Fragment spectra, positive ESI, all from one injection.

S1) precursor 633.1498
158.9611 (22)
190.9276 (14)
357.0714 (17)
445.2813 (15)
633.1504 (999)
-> Reads as siloxane background ion. A better scan would help confirm this. Confidence 0.93. Retention time: 9.5 min.

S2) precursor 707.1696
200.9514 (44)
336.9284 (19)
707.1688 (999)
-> Reads as siloxane background ion. A better scan would help confirm this. Confidence 0.93. Retention time: 10.0 min.

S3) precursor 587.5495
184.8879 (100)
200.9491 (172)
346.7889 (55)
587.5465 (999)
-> Reads as inorganic or metal-containing ion. A better scan would help confirm this. Confidence 0.78. Retention time: 10.1 min.

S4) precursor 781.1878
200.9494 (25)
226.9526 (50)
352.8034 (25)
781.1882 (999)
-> Reads as siloxane background ion. A better scan would help confirm this. Confidence 0.93. Retention time: 10.5 min.

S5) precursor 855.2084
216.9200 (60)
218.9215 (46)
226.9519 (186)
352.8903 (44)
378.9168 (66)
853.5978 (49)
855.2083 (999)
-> Reads as siloxane background ion. A better scan would help confirm this. Confidence 0.93. Retention time: 10.9 min.

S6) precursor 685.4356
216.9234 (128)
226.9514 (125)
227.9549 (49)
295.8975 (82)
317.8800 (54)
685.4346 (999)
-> The ion is C42H63NaO4P+. Another ion of the same compound would help confirm this. Retention time: 11.7 min.

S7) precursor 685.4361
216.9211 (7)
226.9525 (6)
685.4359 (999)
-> The ion is C42H63NaO4P+. Another ion of the same compound would help confirm this. Retention time: 11.7 min.

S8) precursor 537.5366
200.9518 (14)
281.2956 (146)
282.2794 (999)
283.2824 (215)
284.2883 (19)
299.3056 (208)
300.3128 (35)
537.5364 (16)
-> [M+H]+ of C34H68N2O2; a weak lead is N-[2-(hexadecanoylamino)ethyl]hexadecanamide, CCCCCCCCCCCCCCCC(=O)NCCNC(=O)CCCCCCCCCCCCCCC or something close to it. Confidence 0.68. Retention time: 12.0 min.
Assigned peaks: 281.2956: C18H37N2+; 282.2794: C18H36NO+; 299.3056: C18H39N2O+; 537.5364: C34H69N2O2+ precursor
Ranked candidates for C34H68N2O2 [M+H]+: N-[2-(hexadecanoylamino)ethyl]hexadecanamide, CCCCCCCCCCCCCCCC(=O)NCCNC(=O)CCCCCCCCCCCCCCC, p=0.68; something else, p=0.32

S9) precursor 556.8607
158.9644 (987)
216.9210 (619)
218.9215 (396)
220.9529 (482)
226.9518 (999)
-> Reads as inorganic or metal-containing ion. Confidence 0.65. Retention time: 12.3 min.

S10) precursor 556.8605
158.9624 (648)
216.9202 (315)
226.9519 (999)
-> Reads as inorganic or metal-containing ion. Confidence 0.80. Retention time: 12.4 min.

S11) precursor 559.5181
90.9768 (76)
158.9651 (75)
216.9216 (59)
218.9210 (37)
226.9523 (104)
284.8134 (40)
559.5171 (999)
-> Reads as inorganic or metal-containing ion. Confidence 0.80. Retention time: 12.5 min.

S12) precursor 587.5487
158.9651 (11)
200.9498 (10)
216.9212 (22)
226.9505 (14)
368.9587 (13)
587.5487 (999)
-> The ion is C36H72N2NaO2+. Another ion of the same compound would help confirm this. Retention time: 13.1 min.

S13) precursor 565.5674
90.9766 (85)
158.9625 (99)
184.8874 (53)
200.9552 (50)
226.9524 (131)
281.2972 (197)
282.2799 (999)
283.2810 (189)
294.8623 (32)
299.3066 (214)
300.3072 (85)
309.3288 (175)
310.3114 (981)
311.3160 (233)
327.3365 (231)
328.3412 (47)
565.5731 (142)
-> Likely N-[2-(hexadecanoylamino)ethyl]octadecanamide, CCCCCCCCCCCCCCCCCC(=O)NCCNC(=O)CCCCCCCCCCCCCCC or a close isomer (C36H72N2O2, [M+H]+). Class: Fatty Acyls. A better scan would help confirm this. Confidence 0.73. Retention time: 13.1 min.
Assigned peaks: 282.2799: C18H36NO+; 299.3066: C18H39N2O+; 310.3114: C20H40NO+; 327.3365: C20H43N2O+; 565.5731: C36H73N2O2+ precursor
Ranked candidates for C36H72N2O2 [M+H]+: N-[2-(hexadecanoylamino)ethyl]octadecanamide, CCCCCCCCCCCCCCCCCC(=O)NCCNC(=O)CCCCCCCCCCCCCCC, p=0.73; something else, p=0.27

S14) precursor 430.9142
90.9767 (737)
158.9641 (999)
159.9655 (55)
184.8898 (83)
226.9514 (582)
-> Probably not a sample metabolite as such: salt cluster ion, C6H6O12Na7+. Confidence 0.84. Retention time: 13.2 min.

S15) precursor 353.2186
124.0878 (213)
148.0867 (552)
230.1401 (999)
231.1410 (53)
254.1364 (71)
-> Tentative formulas, best first: C17H29N4O4+ (92% of fragment height). Retention time: 13.2 min.

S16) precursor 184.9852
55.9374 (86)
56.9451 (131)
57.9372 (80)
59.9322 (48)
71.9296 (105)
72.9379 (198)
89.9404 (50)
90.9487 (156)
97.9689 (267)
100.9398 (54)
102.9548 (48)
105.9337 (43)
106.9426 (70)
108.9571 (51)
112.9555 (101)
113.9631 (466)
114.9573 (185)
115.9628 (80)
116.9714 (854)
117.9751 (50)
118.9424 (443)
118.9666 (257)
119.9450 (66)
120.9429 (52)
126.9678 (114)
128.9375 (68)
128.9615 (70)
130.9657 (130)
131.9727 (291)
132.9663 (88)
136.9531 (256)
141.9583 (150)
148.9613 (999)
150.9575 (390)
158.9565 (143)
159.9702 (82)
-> Reads as inorganic or metal-containing ion. Confidence 0.80. Retention time: 13.3 min.

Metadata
Instrument: maXis
Sample: run type: blank; method: C18 RP-UHPLC, positive ESI, maXis Impact
Dataset: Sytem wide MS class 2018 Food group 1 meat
Keywords: meat, food, GFOP
Repository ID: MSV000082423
